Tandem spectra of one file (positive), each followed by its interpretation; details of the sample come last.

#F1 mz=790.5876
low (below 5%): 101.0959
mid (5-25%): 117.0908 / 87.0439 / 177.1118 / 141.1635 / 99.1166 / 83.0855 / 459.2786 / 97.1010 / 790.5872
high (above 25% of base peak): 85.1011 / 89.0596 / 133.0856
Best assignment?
C39H84NO14+; most likely C39H80O14 as [M+NH4]+. No structure assigned. Retention 401 s.
Assigned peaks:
m/z 790.5872 C39H84NO14+ precursor
m/z 459.2786 C20H43O11+
m/z 177.1118 C8H17O4+
m/z 141.1635 C10H21+
m/z 133.0856 C6H13O3+
m/z 117.0908 C6H13O2+
m/z 101.0959 C6H13O+
m/z 99.1166 C7H15+
m/z 97.1010 C7H13+
m/z 89.0596 C4H9O2+
m/z 87.0439 C4H7O2+
m/z 85.1011 C6H13+
m/z 83.0855 C6H11+
Candidates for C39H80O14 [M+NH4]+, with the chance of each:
0.45 CCCCCCCCCCCCCOCCOCCOCCOCCOCCOCCOCCOCCOCCOCCOCCOCCOCCO
0.05 CC(C)CCCCCCCCCCOCCOCCOCCOCCOCCOCCOCCOCCOCCOCCOCCOCCOCCO
0.50 something else

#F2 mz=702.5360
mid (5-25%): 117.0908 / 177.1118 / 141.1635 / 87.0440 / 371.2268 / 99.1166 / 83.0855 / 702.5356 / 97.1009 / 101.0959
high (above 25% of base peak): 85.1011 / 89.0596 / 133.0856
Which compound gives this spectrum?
C35H76NO12+; most likely C35H72O12 as [M+NH4]+. No structure assigned. Retention 404 s.
Assigned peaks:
m/z 702.5356 C35H76NO12+ precursor
m/z 371.2268 C16H35O9+
m/z 177.1118 C8H17O4+
m/z 141.1635 C10H21+
m/z 133.0856 C6H13O3+
m/z 117.0908 C6H13O2+
m/z 101.0959 C6H13O+
m/z 99.1166 C7H15+
m/z 97.1009 C7H13+
m/z 89.0596 C4H9O2+
m/z 87.0440 C4H7O2+
m/z 85.1011 C6H13+
m/z 83.0855 C6H11+
Candidates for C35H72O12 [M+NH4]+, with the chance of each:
0.47 CCCCCCCCCCCCCOCCOCCOCCOCCOCCOCCOCCOCCOCCOCCOCCO
0.04 CC(C)CCCCCCCCCCOCCOCCOCCOCCOCCOCCOCCOCCOCCOCCOCCO
0.49 something else

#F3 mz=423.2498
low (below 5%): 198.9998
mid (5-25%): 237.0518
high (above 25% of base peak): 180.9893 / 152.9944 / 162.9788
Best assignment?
[M+H]+ of C20H39O7P; best candidate, uncertain: dibutyl 2-dibutoxyphosphorylbutanedioate, CCCCOC(=O)CC(C(=O)OCCCC)P(=O)(OCCCC)OCCCC. Likely class: Organic phosphonic acids and derivatives. Retention 404 s.
Assigned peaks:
m/z 237.0518 C8H14O6P+ (C12H26O lost)
m/z 198.9998 C4H8O7P+
m/z 180.9893 C4H6O6P+
m/z 162.9788 C4H4O5P+
m/z 152.9944 C3H6O5P+
Candidates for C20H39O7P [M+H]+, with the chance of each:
0.63 dibutyl 2-dibutoxyphosphorylbutanedioate, CCCCOC(=O)CC(C(=O)OCCCC)P(=O)(OCCCC)OCCCC
0.37 something else

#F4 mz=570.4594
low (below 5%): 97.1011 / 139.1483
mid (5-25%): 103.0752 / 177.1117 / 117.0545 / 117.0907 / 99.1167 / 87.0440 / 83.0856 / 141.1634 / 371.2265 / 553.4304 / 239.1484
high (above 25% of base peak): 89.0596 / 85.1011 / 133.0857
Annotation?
C29H64NO9+; most likely C29H60O9 as [M+NH4]+. No structure assigned. Likely class: Organooxygen compounds. Retention 405 s.
Assigned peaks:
m/z 553.4304 C29H61O9+ (NH3 lost)
m/z 371.2265 C16H35O9+ (C13H29N lost)
m/z 239.1484 C10H23O6+
m/z 177.1117 C8H17O4+
m/z 141.1634 C10H21+
m/z 139.1483 C10H19+
m/z 133.0857 C6H13O3+
m/z 117.0907 C6H13O2+
m/z 117.0545 C5H9O3+
m/z 103.0752 C5H11O2+
m/z 99.1167 C7H15+
m/z 97.1011 C7H13+
m/z 89.0596 C4H9O2+
m/z 87.0440 C4H7O2+
m/z 85.1011 C6H13+
m/z 83.0856 C6H11+
Candidates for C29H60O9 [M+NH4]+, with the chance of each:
0.24 CCCCCCCCCCCCCOCCOCCOCCOCCOCCOCCOCCOCCO
0.04 CCCCCCCCCCCCOCCOCCOCCOCCOCCOCCOCCOCCOC
0.03 CC(C)CCCCCCCCCCOCCOCCOCCOCCOCCOCCOCCOCCO
0.69 something else

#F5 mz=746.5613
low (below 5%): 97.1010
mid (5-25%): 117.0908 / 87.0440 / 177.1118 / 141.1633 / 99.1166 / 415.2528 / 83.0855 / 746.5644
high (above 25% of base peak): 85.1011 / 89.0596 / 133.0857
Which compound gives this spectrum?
C37H80NO13+; most likely C37H76O13 as [M+NH4]+. No structure assigned. Retention 405 s.
Assigned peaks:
m/z 746.5644 C37H80NO13+ precursor
m/z 415.2528 C18H39O10+
m/z 177.1118 C8H17O4+
m/z 141.1633 C10H21+
m/z 133.0857 C6H13O3+
m/z 117.0908 C6H13O2+
m/z 99.1166 C7H15+
m/z 97.1010 C7H13+
m/z 89.0596 C4H9O2+
m/z 87.0440 C4H7O2+
m/z 85.1011 C6H13+
m/z 83.0855 C6H11+
Candidates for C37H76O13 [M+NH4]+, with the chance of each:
0.37 CCCCCCCCCCCCCOCCOCCOCCOCCOCCOCCOCCOCCOCCOCCOCCOCCO
0.04 CC(C)CCCCCCCCCCOCCOCCOCCOCCOCCOCCOCCOCCOCCOCCOCCOCCO
0.59 something else

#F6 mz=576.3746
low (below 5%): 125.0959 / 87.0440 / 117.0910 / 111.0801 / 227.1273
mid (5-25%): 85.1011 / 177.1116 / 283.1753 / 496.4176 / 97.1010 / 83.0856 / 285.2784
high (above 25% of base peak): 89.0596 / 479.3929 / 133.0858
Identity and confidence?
Tentatively CCCCCCCCCCCCCCOCCOCCOCCOCCOCCOCCOS(=O)(=O)O or a related isomer (C26H54O10S, [M+NH4]+). Likely class: Organic sulfuric acids and derivatives. Retention 406 s.
Assigned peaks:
m/z 479.3929 C26H55O7+ (H3NO3S lost)
m/z 285.2784 C18H37O2+
m/z 283.1753 C12H27O7+
m/z 227.1273 C12H19O4+
m/z 177.1116 C8H17O4+
m/z 133.0858 C6H13O3+
m/z 125.0959 C8H13O+
m/z 117.0910 C6H13O2+
m/z 111.0801 C7H11O+
m/z 97.1010 C7H13+
m/z 89.0596 C4H9O2+
m/z 87.0440 C4H7O2+
m/z 85.1011 C6H13+
m/z 83.0856 C6H11+
Candidates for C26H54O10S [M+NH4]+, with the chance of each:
0.52 CCCCCCCCCCCCCCOCCOCCOCCOCCOCCOCCOS(=O)(=O)O
0.48 something else

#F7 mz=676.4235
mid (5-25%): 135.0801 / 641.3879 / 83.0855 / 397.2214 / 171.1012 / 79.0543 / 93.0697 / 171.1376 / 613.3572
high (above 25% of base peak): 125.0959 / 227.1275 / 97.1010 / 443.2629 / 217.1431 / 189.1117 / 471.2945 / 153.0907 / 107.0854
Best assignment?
C34H62NO12+; most likely C34H58O12 as [M+NH4]+. No structure assigned. Retention 410 s.
Assigned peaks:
m/z 641.3879 C34H57O11+ (H2O + NH3 lost)
m/z 613.3572 C32H53O11+ (C2H9NO lost)
m/z 471.2945 C25H43O8+
m/z 443.2629 C23H39O8+
m/z 397.2214 C21H33O7+
m/z 227.1275 C12H19O4+
m/z 217.1431 C11H21O4+
m/z 189.1117 C9H17O4+
m/z 171.1376 C10H19O2+
m/z 171.1012 C9H15O3+
m/z 153.0907 C9H13O2+
m/z 135.0801 C9H11O+
m/z 125.0959 C8H13O+
m/z 107.0854 C8H11+
m/z 97.1010 C7H13+
m/z 93.0697 C7H9+
m/z 83.0855 C6H11+
m/z 79.0543 C6H7+

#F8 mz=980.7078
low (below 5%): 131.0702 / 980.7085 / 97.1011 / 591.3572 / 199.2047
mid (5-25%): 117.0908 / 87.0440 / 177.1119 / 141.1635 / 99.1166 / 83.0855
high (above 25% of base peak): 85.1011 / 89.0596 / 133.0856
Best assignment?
C48H102NO18+; most likely C48H98O18 as [M+NH4]+. No structure assigned. Likely class: Organooxygen compounds. Retention 414 s.
Assigned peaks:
m/z 980.7085 C48H102NO18+ precursor
m/z 591.3572 C26H55O14+
m/z 199.2047 C13H27O+
m/z 177.1119 C8H17O4+
m/z 141.1635 C10H21+
m/z 133.0856 C6H13O3+
m/z 131.0702 C6H11O3+
m/z 117.0908 C6H13O2+
m/z 99.1166 C7H15+
m/z 97.1011 C7H13+
m/z 89.0596 C4H9O2+
m/z 87.0440 C4H7O2+
m/z 85.1011 C6H13+
m/z 83.0855 C6H11+
Candidates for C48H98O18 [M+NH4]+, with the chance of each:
0.12 CCCCCCCCCCOCC(C)OCC(C)OCC(C)OCC(C)OCCOCCOCCOCCOCCOCCOCCOCCOCCOCCOCCOCCOCCO (in silico)
0.88 something else

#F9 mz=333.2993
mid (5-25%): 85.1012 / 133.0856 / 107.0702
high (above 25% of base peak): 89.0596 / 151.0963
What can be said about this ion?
Tentatively 2-[2-(2-tridecoxyethoxy)ethoxy]ethanol, CCCCCCCCCCCCCOCCOCCOCCO or a related isomer (C19H40O4, [M+H]+). Likely class: Organooxygen compounds. Retention 420 s.
Assigned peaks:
m/z 151.0963 C6H15O4+ (C13H26 lost)
m/z 107.0702 C4H11O3+
m/z 85.1012 C6H13+
Candidates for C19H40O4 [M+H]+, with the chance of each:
0.62 2-[2-(2-tridecoxyethoxy)ethoxy]ethanol, CCCCCCCCCCCCCOCCOCCOCCO
0.04 2-[2-[2-(11-methyldodecoxy)ethoxy]ethoxy]ethanol, CC(C)CCCCCCCCCCOCCOCCOCCO
0.34 something else

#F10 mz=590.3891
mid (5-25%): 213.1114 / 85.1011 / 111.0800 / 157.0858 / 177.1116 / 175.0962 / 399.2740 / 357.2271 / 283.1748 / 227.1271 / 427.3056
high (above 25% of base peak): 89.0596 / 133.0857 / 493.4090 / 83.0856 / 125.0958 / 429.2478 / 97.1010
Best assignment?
Small ions: 157.0858 C8H13O3+, 133.0857 C6H13O3+, 125.0958 C8H13O+, 111.0800 C7H11O+, 97.1010 C7H13+, 89.0596 C4H9O2+, 85.1011 C6H13+, 83.0856 C6H11+. Possible markers: 133.0857 (polyethylene glycol unit), 89.0596 (polyethylene glycol unit). Retention 421 s.

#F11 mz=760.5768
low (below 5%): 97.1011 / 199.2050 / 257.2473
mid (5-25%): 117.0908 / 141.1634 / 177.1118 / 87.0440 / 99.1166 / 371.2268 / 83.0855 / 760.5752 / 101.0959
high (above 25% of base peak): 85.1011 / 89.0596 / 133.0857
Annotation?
C38H82NO13+; most likely C38H78O13 as [M+NH4]+. No structure assigned. Retention 421 s.
Assigned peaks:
m/z 760.5752 C38H82NO13+ precursor
m/z 371.2268 C16H35O9+
m/z 257.2473 C16H33O2+
m/z 199.2050 C13H27O+
m/z 177.1118 C8H17O4+
m/z 141.1634 C10H21+
m/z 133.0857 C6H13O3+
m/z 117.0908 C6H13O2+
m/z 101.0959 C6H13O+
m/z 99.1166 C7H15+
m/z 97.1011 C7H13+
m/z 89.0596 C4H9O2+
m/z 87.0440 C4H7O2+
m/z 85.1011 C6H13+
m/z 83.0855 C6H11+
Candidates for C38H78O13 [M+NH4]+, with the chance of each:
0.19 CCCCCCCCCCOCC(C)OCC(C)OCC(C)OCC(C)OCCOCCOCCOCCOCCOCCOCCOCCO (in silico)
0.81 something else

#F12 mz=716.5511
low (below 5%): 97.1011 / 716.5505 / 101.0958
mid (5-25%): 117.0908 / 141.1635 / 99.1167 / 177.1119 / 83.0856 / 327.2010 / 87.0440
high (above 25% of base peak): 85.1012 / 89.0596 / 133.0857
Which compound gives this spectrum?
C36H78NO12+; most likely C36H74O12 as [M+NH4]+. No structure assigned. Likely class: Organooxygen compounds. Retention 423 s.
Assigned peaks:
m/z 716.5505 C36H78NO12+ precursor
m/z 327.2010 C14H31O8+
m/z 177.1119 C8H17O4+
m/z 141.1635 C10H21+
m/z 133.0857 C6H13O3+
m/z 117.0908 C6H13O2+
m/z 101.0958 C6H13O+
m/z 99.1167 C7H15+
m/z 97.1011 C7H13+
m/z 89.0596 C4H9O2+
m/z 87.0440 C4H7O2+
m/z 85.1012 C6H13+
m/z 83.0856 C6H11+
Candidates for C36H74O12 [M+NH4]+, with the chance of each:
0.18 CCCCCCCCCCOCC(C)OCC(C)OCC(C)OCC(C)OCCOCCOCCOCCOCCOCCOCCO (in silico)
0.82 something else

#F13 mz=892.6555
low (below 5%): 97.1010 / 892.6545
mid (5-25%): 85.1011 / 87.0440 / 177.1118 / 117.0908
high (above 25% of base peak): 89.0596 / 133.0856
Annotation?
Tentatively CCCCCCCCCCCCCCOCCOCCOCCOCCOCCOCCOCCOCCOCCOCCOCCOCCOCCOCCOCCO or a related isomer (C44H90O16, [M+NH4]+). Retention 423 s.
Assigned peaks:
m/z 892.6545 C44H94NO16+ precursor
m/z 177.1118 C8H17O4+
m/z 133.0856 C6H13O3+
m/z 117.0908 C6H13O2+
m/z 97.1010 C7H13+
m/z 89.0596 C4H9O2+
m/z 87.0440 C4H7O2+
m/z 85.1011 C6H13+
Candidates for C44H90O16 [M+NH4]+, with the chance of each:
0.33 CCCCCCCCCCCCCCOCCOCCOCCOCCOCCOCCOCCOCCOCCOCCOCCOCCOCCOCCOCCO
0.67 something else

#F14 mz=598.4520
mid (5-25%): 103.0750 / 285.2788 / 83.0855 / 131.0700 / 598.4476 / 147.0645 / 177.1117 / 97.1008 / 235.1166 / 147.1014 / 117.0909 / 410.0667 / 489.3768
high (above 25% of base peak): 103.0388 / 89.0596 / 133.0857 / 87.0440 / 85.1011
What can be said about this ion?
Likely CCCCCCCCCCCCCCOCCOCCOCCOCCOCCOCCOCCOCC(=O)O or a close isomer (C30H60O10, [M+NH4]+). Likely class: Carboxylic acids and derivatives. Retention 433 s.
Assigned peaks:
m/z 598.4476 C30H64NO10+ precursor
m/z 489.3768 C27H53O7+ (C3H11NO3 lost)
m/z 285.2788 C18H37O2+
m/z 235.1166 C10H19O6+
m/z 177.1117 C8H17O4+
m/z 147.1014 C7H15O3+
m/z 147.0645 C6H11O4+
m/z 133.0857 C6H13O3+
m/z 131.0700 C6H11O3+
m/z 117.0909 C6H13O2+
m/z 103.0750 C5H11O2+
m/z 103.0388 C4H7O3+
m/z 97.1008 C7H13+
m/z 89.0596 C4H9O2+
m/z 87.0440 C4H7O2+
m/z 85.1011 C6H13+
m/z 83.0855 C6H11+
Candidates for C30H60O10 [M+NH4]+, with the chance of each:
0.72 CCCCCCCCCCCCCCOCCOCCOCCOCCOCCOCCOCCOCC(=O)O
0.28 something else

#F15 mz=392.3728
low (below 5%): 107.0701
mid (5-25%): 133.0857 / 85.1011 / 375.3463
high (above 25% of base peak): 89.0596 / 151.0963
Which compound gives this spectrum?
Likely 2-[2-(2-hexadecoxyethoxy)ethoxy]ethanol, CCCCCCCCCCCCCCCCOCCOCCOCCO or a close isomer (C22H46O4, [M+NH4]+). Likely class: Organooxygen compounds. Retention 433 s.
Assigned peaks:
m/z 375.3463 C22H47O4+ (NH3 lost)
m/z 151.0963 C6H15O4+
m/z 107.0701 C4H11O3+
m/z 85.1011 C6H13+
Candidates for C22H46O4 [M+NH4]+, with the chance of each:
0.71 2-[2-(2-hexadecoxyethoxy)ethoxy]ethanol, CCCCCCCCCCCCCCCCOCCOCCOCCO
0.29 something else

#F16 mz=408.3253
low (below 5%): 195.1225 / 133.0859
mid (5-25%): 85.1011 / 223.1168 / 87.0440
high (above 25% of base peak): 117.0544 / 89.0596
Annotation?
Small ions: 117.0544 C5H9O3+, 89.0596 C4H9O2+, 87.0440 C4H7O2+, 85.1011 C6H13+. Possible markers: 89.0596 (polyethylene glycol unit). Retention 435 s.

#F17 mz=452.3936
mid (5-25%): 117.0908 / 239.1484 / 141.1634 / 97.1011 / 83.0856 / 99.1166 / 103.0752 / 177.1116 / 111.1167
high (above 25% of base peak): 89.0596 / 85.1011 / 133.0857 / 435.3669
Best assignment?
Tentatively CCCCCCCCCCCCCCOCCOCCOCCOCCOCCO or a related isomer (C24H50O6, [M+NH4]+). Likely class: Organooxygen compounds. Retention 436 s.
Assigned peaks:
m/z 435.3669 C24H51O6+ (NH3 lost)
m/z 239.1484 C10H23O6+
m/z 141.1634 C10H21+
m/z 117.0908 C6H13O2+
m/z 111.1167 C8H15+
m/z 103.0752 C5H11O2+
m/z 99.1166 C7H15+
m/z 97.1011 C7H13+
m/z 85.1011 C6H13+
m/z 83.0856 C6H11+
Candidates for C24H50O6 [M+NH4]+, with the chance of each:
0.69 CCCCCCCCCCCCCCOCCOCCOCCOCCOCCO
0.31 something else

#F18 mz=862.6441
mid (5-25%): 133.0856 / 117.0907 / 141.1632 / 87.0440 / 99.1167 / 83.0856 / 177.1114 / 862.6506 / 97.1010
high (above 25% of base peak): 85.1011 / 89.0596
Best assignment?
C43H92NO15+; most likely C43H88O15 as [M+NH4]+. No structure assigned. Likely class: Organooxygen compounds. Retention 436 s.
Assigned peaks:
m/z 862.6506 C43H92NO15+ precursor
m/z 177.1114 C8H17O4+
m/z 141.1632 C10H21+
m/z 133.0856 C6H13O3+
m/z 117.0907 C6H13O2+
m/z 99.1167 C7H15+
m/z 97.1010 C7H13+
m/z 89.0596 C4H9O2+
m/z 87.0440 C4H7O2+
m/z 85.1011 C6H13+
m/z 83.0856 C6H11+
Candidates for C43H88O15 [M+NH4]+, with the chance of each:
0.22 CCCCCCCCCCOCC(C)OCC(C)OCC(C)OCC(C)OCC(C)OCCOCCOCCOCCOCCOCCOCCOCCOCCO (in silico)
0.78 something else

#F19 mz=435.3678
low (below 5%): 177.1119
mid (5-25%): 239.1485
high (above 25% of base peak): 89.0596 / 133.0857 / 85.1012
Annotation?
Tentatively CCCCCCCCCCCCCCOCCOCCOCCOCCOCCO or a related isomer (C24H50O6, [M+H]+). Likely class: Organooxygen compounds. Retention 437 s.
Assigned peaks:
m/z 239.1485 C10H23O6+ (C14H28 lost)
m/z 85.1012 C6H13+
Candidates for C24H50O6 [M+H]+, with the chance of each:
0.57 CCCCCCCCCCCCCCOCCOCCOCCOCCOCCO
0.43 something else

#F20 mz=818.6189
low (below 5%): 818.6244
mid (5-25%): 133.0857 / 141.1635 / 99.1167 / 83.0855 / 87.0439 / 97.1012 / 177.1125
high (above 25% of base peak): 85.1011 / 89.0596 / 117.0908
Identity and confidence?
C41H88NO14+; most likely C41H84O14 as [M+NH4]+. No structure assigned. Likely class: Organooxygen compounds. Retention 437 s.
Assigned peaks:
m/z 818.6244 C41H88NO14+ precursor
m/z 177.1125 C8H17O4+
m/z 141.1635 C10H21+
m/z 133.0857 C6H13O3+
m/z 117.0908 C6H13O2+
m/z 99.1167 C7H15+
m/z 97.1012 C7H13+
m/z 89.0596 C4H9O2+
m/z 87.0439 C4H7O2+
m/z 85.1011 C6H13+
m/z 83.0855 C6H11+
Candidates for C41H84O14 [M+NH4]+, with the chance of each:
0.21 CCCCCCCCCCOCC(C)OCC(C)OCC(C)OCC(C)OCC(C)OCCOCCOCCOCCOCCOCCOCCOCCO (in silico)
0.79 something else

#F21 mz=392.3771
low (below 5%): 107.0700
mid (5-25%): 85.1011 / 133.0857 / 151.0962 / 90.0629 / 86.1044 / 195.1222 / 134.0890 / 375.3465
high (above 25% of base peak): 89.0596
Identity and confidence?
Small ions: 151.0962 C6H15O4+, 133.0857 C6H13O3+, 89.0596 C4H9O2+, 85.1011 C6H13+. Possible markers: 133.0857 (polyethylene glycol unit), 89.0596 (polyethylene glycol unit). Retention 438 s.

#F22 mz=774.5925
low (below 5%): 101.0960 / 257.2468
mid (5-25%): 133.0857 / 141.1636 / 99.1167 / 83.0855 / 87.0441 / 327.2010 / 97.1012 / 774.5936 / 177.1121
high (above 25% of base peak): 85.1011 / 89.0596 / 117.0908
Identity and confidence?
C39H84NO13+; most likely C39H80O13 as [M+NH4]+. No structure assigned. Retention 439 s.
Assigned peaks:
m/z 774.5936 C39H84NO13+ precursor
m/z 327.2010 C14H31O8+
m/z 257.2468 C16H33O2+
m/z 177.1121 C8H17O4+
m/z 141.1636 C10H21+
m/z 133.0857 C6H13O3+
m/z 117.0908 C6H13O2+
m/z 101.0960 C6H13O+
m/z 99.1167 C7H15+
m/z 97.1012 C7H13+
m/z 89.0596 C4H9O2+
m/z 87.0441 C4H7O2+
m/z 85.1011 C6H13+
m/z 83.0855 C6H11+
Candidates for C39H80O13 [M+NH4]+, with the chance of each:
0.22 CCCCCCCCCCOCC(C)OCC(C)OCC(C)OCC(C)OCC(C)OCCOCCOCCOCCOCCOCCOCCO (in silico)
0.78 something else

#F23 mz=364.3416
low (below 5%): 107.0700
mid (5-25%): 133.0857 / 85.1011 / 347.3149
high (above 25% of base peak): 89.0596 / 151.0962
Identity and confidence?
Tentatively 2-[2-(2-tetradecoxyethoxy)ethoxy]ethanol, CCCCCCCCCCCCCCOCCOCCOCCO or a related isomer (C20H42O4, [M+NH4]+). Likely class: Organooxygen compounds. Retention 440 s.
Assigned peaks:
m/z 347.3149 C20H43O4+ (NH3 lost)
m/z 151.0962 C6H15O4+
m/z 107.0700 C4H11O3+
m/z 85.1011 C6H13+
Candidates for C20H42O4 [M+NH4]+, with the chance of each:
0.61 2-[2-(2-tetradecoxyethoxy)ethoxy]ethanol, CCCCCCCCCCCCCCOCCOCCOCCO
0.39 something else

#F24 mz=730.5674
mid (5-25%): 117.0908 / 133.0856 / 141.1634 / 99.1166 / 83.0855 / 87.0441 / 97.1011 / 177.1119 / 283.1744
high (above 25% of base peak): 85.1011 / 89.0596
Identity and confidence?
Tentatively CCCCCCCCCCCCCCCOCCOCCOCCOCCOCCOCCOCCOCCOCCOCCOCCO or a related isomer (C37H76O12, [M+NH4]+). Likely class: Organooxygen compounds. Retention 440 s.
Assigned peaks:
m/z 283.1744 C12H27O7+
m/z 177.1119 C8H17O4+
m/z 141.1634 C10H21+
m/z 133.0856 C6H13O3+
m/z 117.0908 C6H13O2+
m/z 99.1166 C7H15+
m/z 97.1011 C7H13+
m/z 89.0596 C4H9O2+
m/z 87.0441 C4H7O2+
m/z 85.1011 C6H13+
m/z 83.0855 C6H11+
Candidates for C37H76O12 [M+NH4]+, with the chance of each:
0.41 CCCCCCCCCCCCCCCOCCOCCOCCOCCOCCOCCOCCOCCOCCOCCOCCO
0.59 something else

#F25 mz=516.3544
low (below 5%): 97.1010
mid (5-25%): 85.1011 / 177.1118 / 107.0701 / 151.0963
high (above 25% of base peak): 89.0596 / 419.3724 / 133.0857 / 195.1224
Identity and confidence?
Tentatively CCCCCCCCCCCCCCCCOCCOCCOCCOCCOS(=O)(=O)O or a related isomer (C24H50O8S, [M+NH4]+). Retention 441 s.
Assigned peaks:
m/z 419.3724 C24H51O5+ (H3NO3S lost)
m/z 195.1224 C8H19O5+
m/z 177.1118 C8H17O4+
m/z 151.0963 C6H15O4+
m/z 133.0857 C6H13O3+
m/z 107.0701 C4H11O3+
m/z 97.1010 C7H13+
m/z 89.0596 C4H9O2+
m/z 85.1011 C6H13+
Candidates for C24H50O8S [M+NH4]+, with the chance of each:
0.66 CCCCCCCCCCCCCCCCOCCOCCOCCOCCOS(=O)(=O)O
0.34 something else

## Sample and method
Source given for the study: Homo sapiens
Instrument: Q Exactive
Study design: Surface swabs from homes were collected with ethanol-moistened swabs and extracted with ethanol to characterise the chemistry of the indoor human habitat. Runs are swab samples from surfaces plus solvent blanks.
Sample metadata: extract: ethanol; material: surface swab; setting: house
Dataset: Homechem LCMS data
MassIVE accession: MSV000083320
